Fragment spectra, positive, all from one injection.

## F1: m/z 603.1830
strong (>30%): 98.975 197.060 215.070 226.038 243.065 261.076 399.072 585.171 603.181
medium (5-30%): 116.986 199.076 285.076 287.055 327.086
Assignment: Mass differences fit H2O to 585.171. RT 188 s.

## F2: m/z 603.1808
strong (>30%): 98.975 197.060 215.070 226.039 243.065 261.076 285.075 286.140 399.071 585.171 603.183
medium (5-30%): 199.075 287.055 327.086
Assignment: Mass differences fit H2O to 585.171. RT 189 s.

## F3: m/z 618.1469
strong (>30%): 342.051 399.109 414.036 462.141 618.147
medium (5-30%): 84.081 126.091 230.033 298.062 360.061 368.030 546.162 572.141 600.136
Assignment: Mass differences fit H2O to 600.136, CH2O2 to 572.141. Low-mass fragments fit 84.081 C5H10N+. Candidate ion formulas, none certain: C20H34N3O15P2+ 0.19. RT 189 s.

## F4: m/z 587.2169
strong (>30%): 227.100 [C8H16N2NaO4+] 383.106 587.217 [C22H36N4NaO13+ (precursor)]
medium (5-30%): 181.095 [C7H14N2NaO2+] 182.079 [C7H13NNaO3+] 251.099 269.111 [C10H18N2NaO5+] 337.101 341.096
weak (<5%): 86.097 [C5H12N+] 201.123 311.122 [C12H20N2NaO6+] 365.095 401.117
Assignment: [M+Na]+ of C22H36N4O13, probably Aerobactin, CC(=O)N(O)CCCCC(NC(=O)CC(O)(CC(=O)NC(CCCCN(O)C(C)=O)C(=O)O)C(=O)O)C(=O)O. Class: Carboxylic acids and derivatives. RT 190 s.
Structure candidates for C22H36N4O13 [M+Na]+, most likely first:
  Aerobactin, CC(=O)N(O)CCCCC(NC(=O)CC(O)(CC(=O)NC(CCCCN(O)C(C)=O)C(=O)O)C(=O)O)C(=O)O (0.74)
  CC(=O)N(O)CCCCC(NC(=O)CC(O)(CC(=O)O)C(=O)NC(CCCCN(O)C(C)=O)C(=O)O)C(=O)O (in silico) (0.03)
  something else (0.23)

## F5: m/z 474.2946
strong (>30%): 86.097 [C5H12N+] 155.082 [C7H11N2O2+]
medium (5-30%): 143.118 [C7H15N2O+] 159.077 [C6H11N2O3+] 187.144 [C9H19N2O2+] 199.181 [C11H23N2O+] 215.139 [C10H19N2O3+] 227.175 [C12H23N2O2+] 230.113 [C9H16N3O4+] 254.150 [C12H20N3O3+] 272.160 [C12H22N3O4+] 286.122 385.244 [C18H33N4O5+] 456.280 [C21H38N5O6+]
Assignment: Best ion formula, uncertain: C21H40N5O7+. Another ion of the same compound would help confirm this. RT 194 s.

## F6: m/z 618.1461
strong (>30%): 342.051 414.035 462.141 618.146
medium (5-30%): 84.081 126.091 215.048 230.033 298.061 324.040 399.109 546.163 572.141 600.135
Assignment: Mass differences fit H2O to 600.135, CH2O2 to 572.141. Low-mass fragments fit 84.081 C5H10N+. Candidate ion formulas, none certain: C20H34N3O15P2+ 0.34. RT 195 s.

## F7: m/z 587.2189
strong (>30%): 227.100 [C8H16N2NaO4+] 383.106 587.219 [C22H36N4NaO13+ (precursor)]
medium (5-30%): 86.097 [C5H12N+] 155.081 [C7H11N2O2+] 181.095 [C7H14N2NaO2+] 182.079 [C7H13NNaO3+] 251.101 [C10H16N2NaO4+] 269.111 383.189 [C15H28N4NaO6+] 401.114
weak (<5%): 211.144 [C11H19N2O2+] 311.121 341.097
Assignment: [M+Na]+ of C22H36N4O13, probably Aerobactin, CC(=O)N(O)CCCCC(NC(=O)CC(O)(CC(=O)NC(CCCCN(O)C(C)=O)C(=O)O)C(=O)O)C(=O)O. Class: Carboxylic acids and derivatives. RT 197 s.
Structure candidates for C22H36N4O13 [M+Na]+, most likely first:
  Aerobactin, CC(=O)N(O)CCCCC(NC(=O)CC(O)(CC(=O)NC(CCCCN(O)C(C)=O)C(=O)O)C(=O)O)C(=O)O (0.74)
  CC(=O)N(O)CCCCC(NC(=O)CC(O)(CC(=O)O)C(=O)NC(CCCCN(O)C(C)=O)C(=O)O)C(=O)O (in silico) (0.03)
  something else (0.23)

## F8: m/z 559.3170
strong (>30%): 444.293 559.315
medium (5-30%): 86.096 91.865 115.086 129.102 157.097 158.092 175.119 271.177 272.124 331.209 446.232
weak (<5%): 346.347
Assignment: Low-mass fragments fit 158.092 C6H12N3O2+, 157.097 C7H13N2O2+, 115.086 C5H11N2O+, 86.096 C5H12N+. RT 197 s.

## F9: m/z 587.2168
strong (>30%): 227.100 [C8H16N2NaO4+] 383.106 587.218 [C22H36N4NaO13+ (precursor)]
medium (5-30%): 169.133 [C9H17N2O+] 181.095 [C7H14N2NaO2+] 182.079 [C7H13NNaO3+] 187.144 [C9H19N2O2+] 197.129 [C10H17N2O2+] 251.101 [C10H16N2NaO4+] 269.112 341.096 373.208
weak (<5%): 86.097 [C5H12N+] 365.094
Assignment: [M+Na]+ of C22H36N4O13, probably Aerobactin, CC(=O)N(O)CCCCC(NC(=O)CC(O)(CC(=O)NC(CCCCN(O)C(C)=O)C(=O)O)C(=O)O)C(=O)O. Class: Carboxylic acids and derivatives. RT 199 s.
Structure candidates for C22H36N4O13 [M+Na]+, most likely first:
  Aerobactin, CC(=O)N(O)CCCCC(NC(=O)CC(O)(CC(=O)NC(CCCCN(O)C(C)=O)C(=O)O)C(=O)O)C(=O)O (0.72)
  CC(=O)N(O)CCCCC(NC(=O)CC(O)(CC(=O)O)C(=O)NC(CCCCN(O)C(C)=O)C(=O)O)C(=O)O (in silico) (0.03)
  something else (0.25)

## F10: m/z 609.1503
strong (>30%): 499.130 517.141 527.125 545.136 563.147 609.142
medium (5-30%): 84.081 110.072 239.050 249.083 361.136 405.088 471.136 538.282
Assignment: Mass differences fit CH2O2 to 563.147, CH2O2 + H2O to 545.136. Low-mass fragments fit 84.081 C5H10N+. RT 199 s.

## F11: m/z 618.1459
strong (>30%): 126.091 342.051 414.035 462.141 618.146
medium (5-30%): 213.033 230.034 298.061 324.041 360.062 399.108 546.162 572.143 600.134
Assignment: Mass differences fit H2O to 600.134. Candidate ion formulas, none certain: C20H34N3O15P2+ 0.37. RT 200 s.

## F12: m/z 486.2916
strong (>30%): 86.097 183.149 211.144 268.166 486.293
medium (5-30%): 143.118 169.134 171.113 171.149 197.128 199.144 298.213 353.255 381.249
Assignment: Low-mass fragments fit 86.097 C5H12N+. RT 201 s.

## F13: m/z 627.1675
strong (>30%): 137.023 [C7H5O3+] 224.055 [C10H10NO5+] 266.066 [C12H12NO6+]
medium (5-30%): 157.061 [C6H9N2O3+] 178.050 [C9H8NO3+] 179.033 [C9H7O4+] 196.061 [C9H10NO4+] 263.054 [C13H11O6+] 281.065 [C13H13O7+] 293.076 [C13H13N2O6+] 299.075 [C13H15O8+] 302.066 [C15H12NO6+] 332.076 [C16H14NO7+] 386.107 [C16H20NO10+]
Assignment: [M+H]+ of C26H30N2O16; a weak lead is O=C(NC(COC(=O)C(CO)NC(=O)c1cc(C2OC(CO)C(O)C(O)C2O)cc(O)c1O)C(=O)O)c1cccc(O)c1O or something close to it. Class: Peptidomimetics. RT 201 s.
Structure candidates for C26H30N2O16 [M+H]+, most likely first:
  O=C(NC(COC(=O)C(CO)NC(=O)c1cccc(O)c1O)C(=O)O)c1cc(C2OC(CO)C(O)C(O)C2O)cc(O)c1O (0.20)
  O=C(NC(COC(=O)C(CO)NC(=O)c1cc(C2OC(CO)C(O)C(O)C2O)cc(O)c1O)C(=O)O)c1cccc(O)c1O (0.12)
  something else (0.68)

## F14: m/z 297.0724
strong (>30%): 173.071 [C10H9N2O+] 207.059 [C10H11N2OS+] 297.073 [C13H17N2O2S2+ (precursor)]
medium (5-30%): 144.048 [C6H10NOS+] 161.071 [C9H9N2O+] 190.032 [C10H8NOS+] 232.928 263.085 [C13H15N2O2S+]
weak (<5%): 84.081 86.097 [C5H12N+] 120.081 223.094 250.938
Assignment: Best ion formula, uncertain: C13H17N2O2S2+. RT 203 s.
Structure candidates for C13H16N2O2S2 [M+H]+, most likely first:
  OCC1CSC(C2CSC(c3ccccc3O)=N2)N1 (0.26)
  something else (0.74)

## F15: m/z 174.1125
strong (>30%): 86.096 [C5H12N+]
medium (5-30%): 128.107 [C7H14NO+] 132.102 [C6H14NO2+]
Assignment: [M+H]+ of C8H15NO3; a weak lead is N-acetyl-l-leucine, CC(=O)NC(CC(C)C)C(=O)O or something close to it. Class: Carboxylic acids and derivatives. RT 204 s.
Structure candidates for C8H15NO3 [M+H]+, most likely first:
  N-acetyl-l-leucine, CC(=O)NC(CC(C)C)C(=O)O (0.57)
  N-Acetyl-allo-isoleucine, CCC(C)C(NC(C)=O)C(=O)O (0.06)
  something else (0.37)

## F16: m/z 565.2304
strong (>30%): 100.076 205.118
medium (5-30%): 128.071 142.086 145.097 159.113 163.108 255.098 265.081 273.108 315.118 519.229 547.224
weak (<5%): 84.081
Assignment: Low-mass fragments fit 163.108 C6H15N2O3+, 159.113 C7H15N2O2+, 145.097 C6H13N2O2+. Candidate ion formulas, none certain: C34H33N2O6+ 0.09. RT 209 s.

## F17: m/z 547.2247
strong (>30%): 100.076 [C5H10NO+]
medium (5-30%): 82.065 [C5H8N+] 86.096 [C5H12N+] 104.053 128.071 [C6H10NO2+] 142.086 [C7H12NO2+] 145.097 [C6H13N2O2+] 265.081 [C12H13N2O5+] 487.205 [C20H31N4O10+] 505.210 547.227 [C22H35N4O12+ (precursor)]
weak (<5%): 245.113 300.118 445.197
Assignment: Ion formula C22H35N4O12+; adduct and structure open. Class: Carboxylic acids and derivatives. RT 210 s.
Structure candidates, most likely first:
  Aerobactin, CC(=O)N(O)CCCCC(NC(=O)CC(O)(CC(=O)NC(CCCCN(O)C(C)=O)C(=O)O)C(=O)O)C(=O)O as [M+H-H2O]+ (0.30)
  CC(=O)N(O)CCCCC(NC(=O)CC1(O)CC(=O)N(C(CCCCN(O)C(C)=O)C(=O)O)C1=O)C(=O)O as [M+H]+ (in silico) (0.09)
  CC(=O)N(O)CCCCC(NC(=O)C=C(CC(=O)NC(CCCCN(O)C(C)=O)C(=O)O)C(=O)O)C(=O)O as [M+H]+ (in silico) (0.04)
  something else (0.57)

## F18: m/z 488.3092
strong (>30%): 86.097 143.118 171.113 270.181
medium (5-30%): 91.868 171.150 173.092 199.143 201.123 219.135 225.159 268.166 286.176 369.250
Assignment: Low-mass fragments fit 173.092 C7H13N2O3+, 171.150 C9H19N2O+, 143.118 C7H15N2O+, 86.097 C5H12N+. RT 211 s.

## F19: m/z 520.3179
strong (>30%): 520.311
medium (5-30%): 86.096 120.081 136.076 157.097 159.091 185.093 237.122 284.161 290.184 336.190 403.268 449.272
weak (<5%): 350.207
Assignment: Low-mass fragments fit 159.091 C10H11N2+, 157.097 C7H13N2O2+, 120.081 C8H10N+, 86.096 C5H12N+. RT 217 s.

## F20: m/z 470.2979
strong (>30%): 86.097 [C5H12N+] 141.102 [C7H13N2O+] 169.097 [C8H13N2O2+] 183.149 [C10H19N2O+] 282.181 [C14H24N3O3+] 286.176 [C13H24N3O4+] 311.052
medium (5-30%): 157.134 [C8H17N2O+] 185.128 [C9H17N2O2+] 189.124 [C8H17N2O3+] 211.144 [C11H19N2O2+] 264.170 [C14H22N3O2+] 353.219 [C17H29N4O4+] 470.299 [C22H40N5O6+ (precursor)]
Assignment: Ion C22H40N5O6+, likely [M+H]+ of C22H39N5O6; structure open. Class: Polypeptides. RT 218 s.

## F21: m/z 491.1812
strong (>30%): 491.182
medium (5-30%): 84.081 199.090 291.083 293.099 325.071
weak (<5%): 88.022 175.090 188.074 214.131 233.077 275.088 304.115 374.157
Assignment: Low-mass fragments fit 84.081 C5H10N+. RT 219 s.

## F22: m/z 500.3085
strong (>30%): 86.097 [C5H12N+] 155.081 [C7H11N2O2+] 171.113 [C8H15N2O2+] 181.097 [C9H13N2O2+] 199.108 [C9H15N2O3+] 213.160 [C11H21N2O2+] 294.181 [C15H24N3O3+] 312.192 [C15H26N3O4+]
medium (5-30%): 185.165 [C10H21N2O+] 187.144 [C9H19N2O2+] 189.123 [C8H17N2O3+] 268.165 [C13H22N3O3+] 397.281 [C20H37N4O4+] 500.307 [C23H42N5O7+ (precursor)]
Assignment: Ion C23H42N5O7+, likely [M+H]+ of C23H41N5O7; structure open. A better scan would help confirm this. RT 221 s.

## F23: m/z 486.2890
strong (>30%): 86.097 [C5H12N+] 127.087 [C6H11N2O+] 155.082 [C7H11N2O2+] 199.144 [C10H19N2O2+]
medium (5-30%): 169.134 [C9H17N2O+] 171.149 [C9H19N2O+] 185.165 [C10H21N2O+] 213.160 [C11H21N2O2+] 226.155 [C11H20N3O2+] 233.150 [C10H21N2O4+] 254.149 [C12H20N3O3+] 312.228 [C16H30N3O3+] 355.197 [C16H27N4O5+] 486.293 [C22H40N5O7+ (precursor)]
Assignment: Ion C22H40N5O7+, likely [M+H]+ of C22H39N5O7; structure open. A better scan would help confirm this. RT 222 s.

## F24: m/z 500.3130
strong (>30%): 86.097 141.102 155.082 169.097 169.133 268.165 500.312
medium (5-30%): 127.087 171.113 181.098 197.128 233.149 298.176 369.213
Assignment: Low-mass fragments fit 155.082 C7H11N2O2+, 86.097 C5H12N+. RT 224 s.

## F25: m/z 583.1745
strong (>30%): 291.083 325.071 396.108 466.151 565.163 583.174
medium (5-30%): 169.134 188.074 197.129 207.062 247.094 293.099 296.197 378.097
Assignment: Mass differences fit H2O to 565.163. Low-mass fragments fit 169.134 C9H17N2O+. Candidate ion formulas, none certain: C29H31N2O9S+ 0.31. RT 227 s.

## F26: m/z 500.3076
strong (>30%): 86.097 [C5H12N+] 141.102 [C7H13N2O+] 155.081 [C7H11N2O2+] 169.097 [C8H13N2O2+] 268.166 [C13H22N3O3+] 500.309 [C23H42N5O7+ (precursor)]
medium (5-30%): 183.149 [C10H19N2O+] 211.144 [C11H19N2O2+] 215.139 [C10H19N2O3+] 233.149 [C10H21N2O4+] 300.193 369.215 387.223 [C17H31N4O6+] 429.212
Assignment: Best ion formula, uncertain: C23H42N5O7+. RT 229 s.
Structure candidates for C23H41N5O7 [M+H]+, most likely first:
  CC(C)C(NC(=O)C(N)C(C)O)C(=O)N1CCCC1C(=O)N(C)CC(=O)N(C)C(C(=O)O)C(C)C (0.08)
  CCC(C)C(NC(=O)C(CO)NC(=O)C(C)NC(=O)C1CCCN1)C(=O)NC(CC(C)C)C(=O)O (in silico) (0.03)
  CCC(C)C(N)C(=O)N1CCCC1C(=O)NC(C)C(=O)NC(CO)C(=O)NC(CC(C)C)C(=O)O (in silico) (0.03)
  something else (0.86)

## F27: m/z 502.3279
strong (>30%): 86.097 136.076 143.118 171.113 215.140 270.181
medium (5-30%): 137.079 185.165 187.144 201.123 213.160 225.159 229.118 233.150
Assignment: Low-mass fragments fit 143.118 C7H15N2O+, 86.097 C5H12N+. Candidate ion formulas, none certain: C28H44N3O5+ 0.26. RT 230 s.

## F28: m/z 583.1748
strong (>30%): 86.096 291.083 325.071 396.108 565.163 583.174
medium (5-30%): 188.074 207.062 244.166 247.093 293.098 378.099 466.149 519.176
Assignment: Mass differences fit H2O to 565.163. Low-mass fragments fit 86.096 C5H12N+. Candidate ion formulas, none certain: C29H31N2O9S+ 0.30. RT 232 s.

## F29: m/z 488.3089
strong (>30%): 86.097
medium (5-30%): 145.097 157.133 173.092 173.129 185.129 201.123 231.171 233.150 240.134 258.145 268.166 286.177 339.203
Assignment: Low-mass fragments fit 173.092 C7H13N2O3+, 145.097 C6H13N2O2+, 86.097 C5H12N+. Candidate ion formulas, none certain: C22H42N5O7+ 0.21. RT 236 s.

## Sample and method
Organism or sample type: Escherichia coli
Mass spectrometer: Q Exactive
Preparation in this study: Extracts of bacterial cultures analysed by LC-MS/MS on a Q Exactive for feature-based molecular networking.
Strain: Nissle
Dataset: LC-MS viewer Example Data E. coli Nissel
